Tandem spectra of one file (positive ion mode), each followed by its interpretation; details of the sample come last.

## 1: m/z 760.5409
- SMALL [≤ 8 %]: 109.0650 [C7H9O+]	117.0912 [C6H13O2+]	137.0574	175.0968 [C8H15O4+]	181.0835	207.1230 [C9H19O5+]	209.0778	223.0946	235.1179 [C10H19O6+]	589.5195	727.7436
- MEDIUM [8–33 %]: 123.0418	123.0805 [C8H11O+]	131.0704 [C6H11O3+]	147.0654 [C6H11O4+]	177.1124 [C8H17O4+]
- LARGE [> 33 %]: 103.0391 [C4H7O3+]	133.0861 [C6H13O3+]
Best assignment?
Likely formula C37H74O14 ([M+NH4]+, ion C37H78NO14+). Confidence 0.90. tR 8.0 min.
Possible structures for C37H74O14 [M+NH4]+ (probability): CCCCCCCCCCCCCOCCOCCOCCOCCOCCOCCOCCOCCOCCOCCOCCOCC(=O)O: 0.18; CCCCCCCCCCCCCOC(=O)COCCOCCOCCOCCOCCOCCOCCOCCOCCOCCOCCO (in silico): 0.03; none of these: 0.79

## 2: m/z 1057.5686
- MEDIUM [8–33 %]: 136.0759 [C8H10NO+]	278.1141 [C13H16N3O4+]	392.1573	423.2971	441.3080	929.5123	1041.5439
- LARGE [> 33 %]: 212.1035 [C9H14N3O3+]	635.3773	652.4042	815.4711	946.5381	1006.4926	1022.5333 [C49H72N11O13+ (loss of H2O + NH3)]	1023.5186	1039.5583 [C49H75N12O13+ (loss of H2O)]	1040.5461	1057.5696 [C49H77N12O14+ precursor]
Best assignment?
Tentatively C-15 iturin A, CCC(C)CCCCCCCCC1CC(=O)NC(CC(N)=O)C(=O)NC(Cc2ccc(O)cc2)C(=O)NC(CC(N)=O)C(=O)NC(CCC(N)=O)C(=O)N2CCCC2C(=O)NC(CC(N)=O)C(=O)NC(CO)C(=O)N1 or a related isomer (C49H76N12O14, [M+H]+). Confidence 0.51. tR 5.6 min.

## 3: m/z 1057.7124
- SMALL [≤ 8 %]: 245.1865 [C12H25N2O3+]	326.2443 [C17H32N3O3+]	451.3177	459.2820	554.3557	572.3667	583.4141	681.4813	686.4532
- MEDIUM [8–33 %]: 199.1807 [C11H23N2O+]	227.1757 [C12H23N2O2+]	328.1873	470.3317
- LARGE [> 33 %]: 356.2437	441.2713	469.3279	582.4122 [C31H56N3O7+]	685.4507
Identity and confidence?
Tentatively Gageostatin A, CCC(C)CCCCCCCC(O)CC(=O)NC(CCC(=O)O)C(=O)NC(CC(C)C)C(=O)NC(CC(C)C)C(=O)NC(C(=O)NC(CC(=O)O)C(=O)NC(CC(C)C)C(=O)NC(CC(C)C)C(=O)O)C(C)C or a related isomer (C52H93N7O14, [M+NH4]+). Likely class: Carboxylic acids and derivatives. Confidence 0.50. tR 8.0 min.

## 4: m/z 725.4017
- MEDIUM [8–33 %]: 122.0602 [C7H8NO+]	143.0858 [C11H11+]	145.1014 [C11H13+]	157.1016 [C12H13+]	209.1328 [C16H17+]	260.1286 [C15H18NO3+]	266.1545 [C18H20NO+]	268.1701 [C18H22NO+]	286.1441 [C17H20NO3+]	288.1596 [C17H22NO3+]	382.2384 [C24H32NO3+]	563.3490 [C34H47N2O5+]
- LARGE [> 33 %]: 182.1178 [C10H16NO2+]	223.1484 [C17H19+]	234.1129 [C13H16NO3+]	251.1434 [C18H19O+]	432.2538 [C28H34NO3+]	449.2803 [C28H37N2O3+]
Identity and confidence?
Likely formula C40H56N2O10 ([M+H]+, ion C40H57N2O10+). Confidence 0.76. tR 5.8 min.

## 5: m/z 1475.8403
- SMALL [≤ 8 %]: 115.0867 [C5H11N2O+]	620.3105	1440.7993 [C74H110N11O18+ (loss of H2O + NH3)]	1458.8151 [C74H112N11O19+ (loss of NH3)]
- MEDIUM [8–33 %]: 226.1189 [C10H16N3O3+]	389.1817	895.4195	949.4604	966.4926	976.4737	977.4609	1108.5681	1128.6729	1376.7722 [C69H106N11O18+ (loss of C5H9NO)]	1447.8516	1457.8213
- LARGE [> 33 %]: 994.4906	1475.8414 [C74H115N12O19+ precursor]
What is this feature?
Tentatively SNA-60-367-18, CCCCCCCCCCCCCCCC(=O)NC(CCC(=O)O)C(=O)NC(CCCN)C(=O)NC1Cc2ccc(cc2)OC(=O)C(C(C)CC)N=C(O)C(Cc2ccc(O)cc2)N=C(O)C(CCC(N)=O)N=C(O)C2CCCN2C(=O)C(C(C)C)N=C(O)C(CCC(=O)O)N=C(O)C(C(C)O)N=C1O or a related isomer (C74H114N12O19, [M+H]+). Likely class: Peptidomimetics. Confidence 0.51. tR 7.1 min.
Possible structures for C74H114N12O19 [M+H]+ (probability): SNA-60-367-18, CCCCCCCCCCCCCCCC(=O)NC(CCC(=O)O)C(=O)NC(CCCN)C(=O)NC1Cc2ccc(cc2)OC(=O)C(C(C)CC)N=C(O)C(Cc2ccc(O)cc2)N=C(O)C(CCC(N)=O)N=C(O)C2CCCN2C(=O)C(C(C)C)N=C(O)C(CCC(=O)O)N=C(O)C(C(C)O)N=C1O: 0.19; SNA-60-367-17, CCC(C)C1N=C(O)C(Cc2ccc(O)cc2)N=C(O)C(CCC(N)=O)N=C(O)C2CCCN2C(=O)C(C(C)C)N=C(O)C(CCC(=O)O)N=C(O)C(C(C)O)N=C(O)C(NC(=O)C(CCCN)NC(=O)C(CCC(=O)O)NC(=O)CCCCCCCCCCCCC(C)C)Cc2ccc(cc2)OC1=O: 0.11; none of these: 0.70

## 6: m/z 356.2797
- SMALL [≤ 8 %]: 107.0534	109.1013	121.0690	121.1014	123.0806	123.1171	135.1172	149.1329	219.2112	237.2220	310.2749	338.2690 [C20H36NO3+ (loss of H2O)]	339.3016	356.2806 [C20H38NO4+ precursor]
- MEDIUM [8–33 %]: 102.0551 [C4H8NO2+]	115.0868
- LARGE [> 33 %]: 106.0501 [C3H8NO3+]	120.0657
Identity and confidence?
Probably FA 17:1 amide of serine, C20H37NO4, as [M+H]+. Confidence 0.80. tR 6.4 min.

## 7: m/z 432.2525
- MEDIUM [8–33 %]: 105.0701 [C8H9+]	119.0857 [C9H11+]	131.0858 [C10H11+]	136.1124 [C9H14N+]	143.0857 [C11H11+]	145.1015 [C11H13+]	157.1016 [C12H13+]	159.1170 [C12H15+]	162.0917 [C10H12NO+]	164.1074 [C10H14NO+]	171.1169 [C13H15+]	180.1022 [C10H14NO2+]	181.1013 [C14H13+]	209.1329 [C16H17+]
- LARGE [> 33 %]: 182.1178 [C10H16NO2+]	223.1485 [C17H19+]	251.1433 [C18H19O+]	432.2537 [C28H34NO3+ precursor]
Identity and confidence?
Ion formula probably C28H34NO3+. Confidence 0.79. tR 6.5 min.

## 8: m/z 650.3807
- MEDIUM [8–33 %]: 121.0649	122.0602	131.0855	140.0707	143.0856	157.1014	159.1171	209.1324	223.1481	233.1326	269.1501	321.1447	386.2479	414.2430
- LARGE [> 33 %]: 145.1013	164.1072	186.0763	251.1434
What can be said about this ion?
By mass alone: 164.1072 C10H14NO+, 159.1171 C12H15+, 157.1014 C12H13+, 145.1013 C11H13+, 143.0856 C11H11+, 140.0707 C7H10NO2+, 131.0855 C10H11+, 122.0602 C7H8NO+, 121.0649 C8H9O+. Ranked ion formulas (unconfirmed): C37H52N3O7+ 0.27. tR 5.8 min.

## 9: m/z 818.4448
- SMALL [≤ 8 %]: 204.1023 [C12H14NO2+]	261.1604 [C15H21N2O2+]	302.1872 [C17H24N3O2+]	318.1906	401.2196 [C21H29N4O4+]	443.2664 [C24H35N4O4+]	464.2557	514.3029	618.3676
- MEDIUM [8–33 %]: 120.0809	231.1133 [C13H15N2O2+]	233.1653 [C14H21N2O+]	303.1710 [C17H23N2O3+]	330.1818 [C18H24N3O3+]	345.2008	547.2924
- LARGE [> 33 %]: 317.1865 [C18H25N2O3+]	344.1975 [C19H26N3O3+]
Best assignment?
Likely formula C43H59N7O9 ([M+H]+, ion C43H60N7O9+). Confidence 0.89. tR 6.9 min.

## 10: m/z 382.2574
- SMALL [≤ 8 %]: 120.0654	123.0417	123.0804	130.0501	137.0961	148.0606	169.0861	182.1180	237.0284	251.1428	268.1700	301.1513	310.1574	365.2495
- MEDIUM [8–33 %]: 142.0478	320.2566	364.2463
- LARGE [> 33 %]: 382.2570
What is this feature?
Losses from the precursor: H2O to 364.2463. By mass alone: 148.0606 C5H10NO4+, 137.0961 C9H13O+, 130.0501 C5H8NO3+, 123.0804 C8H11O+. tR 5.8 min.

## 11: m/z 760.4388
- MEDIUM [8–33 %]: 136.1124 [C9H14N+]	145.1015 [C11H13+]	147.1171 [C11H15+]	164.1073 [C10H14NO+]	171.1170 [C13H15+]	184.1337 [C10H18NO2+]	209.1330 [C16H17+]	223.1485 [C17H19+]	234.1129 [C13H16NO3+]	260.1287 [C15H18NO3+]	268.1702 [C18H22NO+]	382.2386 [C24H32NO3+]	433.2573	449.2807 [C28H37N2O3+]	563.3494 [C34H47N2O5+]
- LARGE [> 33 %]: 182.1179 [C10H16NO2+]	251.1435 [C18H19O+]	432.2541 [C28H34NO3+]
What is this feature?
Tentatively CC(C=CC=CC=CCNC(=O)C(CC(C)C)OC1OC(CO)C(O)C(O)C1O)=CC=CC=C(C)C(O)CC(=O)NC(C)=CC=CC=CC(C)C(=O)O or a related isomer (C40H58N2O11, [M+NH4]+). Confidence 0.51. tR 5.6 min.
Possible structures for C40H58N2O11 [M+NH4]+ (probability): CC(C=CC=CC=CCNC(=O)C(CC(C)C)OC1OC(CO)C(O)C(O)C1O)=CC=CC=C(C)C(O)CC(=O)NC(C)=CC=CC=CC(C)C(=O)O: 0.10; none of these: 0.90

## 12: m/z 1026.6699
- SMALL [≤ 8 %]: 229.1189 [C10H17N2O4+]	245.1863 [C12H25N2O3+]	360.2137	413.2760	437.3016	526.3602	554.3551
- MEDIUM [8–33 %]: 199.1808 [C11H23N2O+]	201.1234 [C9H17N2O3+]	324.2172 [C18H30NO4+]	328.1880	456.3158	568.3973	685.4517
- LARGE [> 33 %]: 227.1759 [C12H23N2O2+]	342.2281	441.2717 [C21H37N4O6+]	455.3127
Identity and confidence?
Tentatively CC(C)CCCCCCCC(O)CC(=O)NC(CCC(=O)O)C(=O)NC(CC(C)C)C(=O)NC(CC(C)C)C(=O)NC(C(=O)NC(CC(=O)O)C(=O)NC(CC(C)C)C(=O)NC(CC(C)C)C(=O)O)C(C)C or a related isomer (C51H91N7O14, [M+H]+). Likely class: Carboxylic acids and derivatives. Confidence 0.51. tR 7.8 min.
Possible structures for C51H91N7O14 [M+H]+ (probability): CC(C)CCCCCCCC(O)CC(=O)NC(CCC(=O)O)C(=O)NC(CC(C)C)C(=O)NC(CC(C)C)C(=O)NC(C(=O)NC(CC(=O)O)C(=O)NC(CC(C)C)C(=O)NC(CC(C)C)C(=O)O)C(C)C: 0.31; none of these: 0.69

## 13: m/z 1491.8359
- MEDIUM [8–33 %]: 115.0867 [C5H11N2O+]	226.1189 [C10H16N3O3+]	389.1830	895.4186	966.4931	976.4778	1108.5660	1109.5640	1392.7635 [C69H106N11O19+ (loss of C5H9NO)]	1393.7706 [C73H105N10O17+ (loss of CH10N2O3)]	1456.7999 [C74H110N11O19+ (loss of H2O + NH3)]	1463.8353	1464.8505	1473.8141	1474.8143 [C74H112N11O20+ (loss of NH3)]
- LARGE [> 33 %]: 994.4915	995.4920	1491.8368 [C74H115N12O20+ precursor]
Which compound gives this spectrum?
Tentatively Plipastatin B 1, CCCCCCCCCCCCCC(O)CC(=O)NC(CCC(=O)O)C(=O)NC(CCCN)C(=O)NC1Cc2ccc(cc2)OC(=O)C(C(C)CC)NC(=O)C(Cc2ccc(O)cc2)NC(=O)C(CCC(N)=O)NC(=O)C2CCCN2C(=O)C(C(C)C)NC(=O)C(CCC(=O)O)NC(=O)C(C(C)O)NC1=O or a related isomer (C74H114N12O20, [M+H]+). Likely class: Peptidomimetics. Confidence 0.52. tR 6.9 min.

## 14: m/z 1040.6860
- SMALL [≤ 8 %]: 201.1235 [C9H17N2O3+]	326.2442 [C17H32N3O3+]	342.2029 [C16H28N3O5+]	357.2470	395.2658 [C20H35N4O4+]	451.3173	554.3557
- MEDIUM [8–33 %]: 199.1807 [C11H23N2O+]	229.1186 [C10H17N2O4+]	245.1863 [C12H25N2O3+]	328.1871 [C15H26N3O5+]	470.3312	582.4120	685.4503
- LARGE [> 33 %]: 227.1757 [C12H23N2O2+]	356.2436 [C19H34NO5+]	441.2713	469.3279
What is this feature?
Tentatively CC(C)CCCCCCCCC(O)CC(=O)NC(CCC(=O)O)C(=O)NC(CC(C)C)C(=O)NC(CC(C)C)C(=O)NC(C(=O)NC(CC(=O)O)C(=O)NC(CC(C)C)C(=O)NC(CC(C)C)C(=O)O)C(C)C or a related isomer (C52H93N7O14, [M+H]+). Likely class: Carboxylic acids and derivatives. Confidence 0.51. tR 7.9 min.
Possible structures for C52H93N7O14 [M+H]+ (probability): CC(C)CCCCCCCCC(O)CC(=O)NC(CCC(=O)O)C(=O)NC(CC(C)C)C(=O)NC(CC(C)C)C(=O)NC(C(=O)NC(CC(=O)O)C(=O)NC(CC(C)C)C(=O)NC(CC(C)C)C(=O)O)C(C)C: 0.10; Gageostatin A, CCC(C)CCCCCCCC(O)CC(=O)NC(CCC(=O)O)C(=O)NC(CC(C)C)C(=O)NC(CC(C)C)C(=O)NC(C(=O)NC(CC(=O)O)C(=O)NC(CC(C)C)C(=O)NC(CC(C)C)C(=O)O)C(C)C: 0.08; CCCCCCCCCCCC(O)CC(=O)NC(CCC(=O)O)C(=O)NC(CC(C)C)C(=O)NC(CC(C)C)C(=O)NC(C(=O)NC(CC(=O)O)C(=O)NC(CC(C)C)C(=O)NC(CC(C)C)C(=O)O)C(C)C: 0.07; none of these: 0.75

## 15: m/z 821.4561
- SMALL [≤ 8 %]: 355.1979 [C16H27N4O5+]	401.2188	443.2656	502.2666 [C25H36N5O6+]	604.3501
- MEDIUM [8–33 %]: 120.0808	231.1131 [C13H15N2O2+]	304.1741	330.1816 [C18H24N3O3+]	345.2007	450.2394	514.3030	534.2794	615.3507 [C31H47N6O7+]	632.3448 [C35H46N5O6+]
- LARGE [> 33 %]: 303.1707 [C17H23N2O3+]	344.1973 [C19H26N3O3+]	533.2764
Which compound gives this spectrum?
Tentatively CC=C1NC(=O)C(C)NC(=O)C(C(C)C)NC(=O)C(NC(=O)C(Cc2ccccc2)NC(=O)C(CC(C)C)NC(=O)C(Cc2ccccc2)NC(C)=O)C(C)OC1=O or a related isomer (C42H57N7O9, [M+NH4]+). Confidence 0.50. tR 6.5 min.
Possible structures for C42H57N7O9 [M+NH4]+ (probability): CC=C1NC(=O)C(C)NC(=O)C(C(C)C)NC(=O)C(NC(=O)C(Cc2ccccc2)NC(=O)C(CC(C)C)NC(=O)C(Cc2ccccc2)NC(C)=O)C(C)OC1=O: 0.31; none of these: 0.69

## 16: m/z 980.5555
- MEDIUM [8–33 %]: 102.0552 [C4H8NO2+]	136.0758 [C8H10NO+]	219.0981 [C8H15N2O5+]	237.1238 [C12H17N2O3+]	254.2483 [C16H32NO+]	265.1190	320.1458 [C12H22N3O7+]	356.2805	394.1623	483.2093	597.2889	661.4179	980.5588 [C47H78N7O15+ precursor]
- LARGE [> 33 %]: 115.0868 [C5H11N2O+]	201.0872 [C8H13N2O4+]	247.1082 [C13H15N2O3+]	376.1508 [C18H22N3O6+]	384.2748 [C21H38NO5+]
Identity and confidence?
Ion formula probably C47H78N7O15+. Confidence 0.58. tR 6.1 min.

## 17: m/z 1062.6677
- SMALL [≤ 8 %]: 391.2708	463.2527	481.2647	594.3497	708.4355	746.5038	819.4944	878.4863 [C40H69N7NaO13+]	949.5839	950.5878	1044.6613 [C52H91N7NaO13+ (loss of H2O)]
- MEDIUM [8–33 %]: 707.4323	818.4895
- LARGE [> 33 %]: 1062.6685 [C52H93N7NaO14+ precursor]
Identity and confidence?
Likely formula C52H93N7O14 ([M+Na]+, ion C52H93N7NaO14+). This ion alone may not settle the call. Confidence 0.87. tR 7.9 min.

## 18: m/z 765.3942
- SMALL [≤ 8 %]: 115.0870 [C5H11N2O+]	136.0761 [C8H10NO+]	226.1193	398.2186 [C20H32NO7+]	448.2313 [C22H35NNaO7+]	492.2214 [C23H35NNaO9+]	584.2859 [C32H42NO9+]	655.3242	674.3365	703.3937	748.3863
- MEDIUM [8–33 %]: 450.2107 [C21H33NNaO8+]	540.2928 [C29H43NNaO7+]	543.2775	673.3325	747.3857 [C40H56N2NaO10+ (loss of H2O)]
- LARGE [> 33 %]: 542.2733 [C28H41NNaO8+]	765.3945 [C40H58N2NaO11+ precursor]
Identity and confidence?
Likely formula C40H58N2O11 ([M+Na]+, ion C40H58N2NaO11+). This ion alone may not settle the call. Confidence 0.73. tR 5.6 min.

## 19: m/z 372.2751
- SMALL [≤ 8 %]: 107.0534	109.0651	109.1014 [C8H13+]	111.1172	113.0598	121.1013	123.0806	123.1171	125.1328	131.0533	137.1327	149.0638	151.1483	372.2710 [C20H38NO5+ precursor]
- MEDIUM [8–33 %]: 102.0551 [C4H8NO2+]
- LARGE [> 33 %]: 106.0500 [C3H8NO3+]	130.0501 [C5H8NO3+]	148.0606 [C5H10NO4+]
What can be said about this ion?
Tentatively 2-(pentadecanoylamino)pentanedioic acid, CCCCCCCCCCCCCCC(=O)NC(CCC(=O)O)C(=O)O or a related isomer (C20H37NO5, [M+H]+). This structure is predicted, not taken from a compound database. Likely class: Carboxylic acids and derivatives. Confidence 0.52. tR 7.5 min.
Possible structures for C20H37NO5 [M+H]+ (probability): 2-(pentadecanoylamino)pentanedioic acid, CCCCCCCCCCCCCCC(=O)NC(CCC(=O)O)C(=O)O (in silico): 0.52; none of these: 0.48

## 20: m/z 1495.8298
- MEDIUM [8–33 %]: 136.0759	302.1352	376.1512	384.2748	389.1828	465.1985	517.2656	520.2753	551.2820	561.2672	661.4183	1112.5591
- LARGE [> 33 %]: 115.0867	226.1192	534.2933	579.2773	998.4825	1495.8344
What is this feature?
By mass alone: 136.0759 C8H10NO+, 115.0867 C5H11N2O+. tR 6.5 min.

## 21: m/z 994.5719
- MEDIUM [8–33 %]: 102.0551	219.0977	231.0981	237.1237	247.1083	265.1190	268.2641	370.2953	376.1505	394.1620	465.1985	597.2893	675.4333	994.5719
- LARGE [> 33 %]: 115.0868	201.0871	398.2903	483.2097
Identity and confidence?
By mass alone: 115.0868 C5H11N2O+, 102.0551 C4H8NO2+. tR 6.3 min.

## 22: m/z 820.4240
- SMALL [≤ 8 %]: 233.1653 [C14H21N2O+]	249.1237 [C13H17N2O3+]	261.1601 [C15H21N2O2+]	270.1450 [C12H20N3O4+]	304.1742	343.0010	417.2145 [C21H29N4O5+]	443.2680	518.2616 [C25H36N5O7+]	632.3438
- MEDIUM [8–33 %]: 120.0810	231.1134 [C13H15N2O2+]	330.1821 [C18H24N3O3+]	345.2006	450.2387 [C26H32N3O4+]	533.2771 [C30H37N4O5+]
- LARGE [> 33 %]: 303.1709 [C17H23N2O3+]	344.1974 [C19H26N3O3+]
What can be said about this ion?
Likely formula C42H57N7O10 ([M+H]+, ion C42H58N7O10+). Confidence 0.72. tR 5.7 min.

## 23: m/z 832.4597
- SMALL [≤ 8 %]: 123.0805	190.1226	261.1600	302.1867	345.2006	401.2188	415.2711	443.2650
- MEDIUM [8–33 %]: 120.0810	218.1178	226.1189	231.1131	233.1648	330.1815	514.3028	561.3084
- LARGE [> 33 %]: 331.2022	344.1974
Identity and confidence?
By mass alone: 123.0805 C8H11O+. tR 7.1 min.

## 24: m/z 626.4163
- MEDIUM [8–33 %]: 131.0858 [C10H11+]	145.1015 [C11H13+]	147.1170 [C11H15+]	157.1015 [C12H13+]	209.1327 [C16H17+]	223.1485 [C17H19+]	226.0817 [C9H12N3O4+]	234.1127 [C13H16NO3+]	260.1284 [C15H18NO3+]	272.1290 [C16H18NO3+]	314.1752 [C19H24NO3+]	382.2389 [C24H32NO3+]	449.2812 [C28H37N2O3+]
- LARGE [> 33 %]: 182.1179 [C10H16NO2+]	251.1434 [C18H19O+]	268.0925 [C11H14N3O5+]	285.2427 [C17H33O3+]	432.2538
What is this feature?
Ion formula probably C36H56N3O6+. Confidence 0.81. tR 6.7 min.

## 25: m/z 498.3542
- SMALL [≤ 8 %]: 109.1014	116.0900	121.1013	123.0418	123.0806	130.0500	137.0577	181.0839	226.1191 [C10H16N3O3+]	237.2215 [C16H29O+]	255.2513	268.1295	272.2590	356.2801 [C20H38NO4+]	384.2748 [C21H38NO5+]
- MEDIUM [8–33 %]: 102.0551 [C4H8NO2+]	254.2481 [C16H32NO+]
- LARGE [> 33 %]: 115.0868 [C5H11N2O+]
Best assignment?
Likely formula C26H47N3O6 ([M+H]+, ion C26H48N3O6+). Confidence 0.76. tR 7.1 min.

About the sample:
Species: Bacillus sp. BK100
Instrument: Q Exactive
Material: culture supernatant
Extract: methanol-water (1:1)
Strain: Bacillus sp. BK100
Method: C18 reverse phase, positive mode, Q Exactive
Medium: R2A
Project: Populus trees 153 microbial isolates
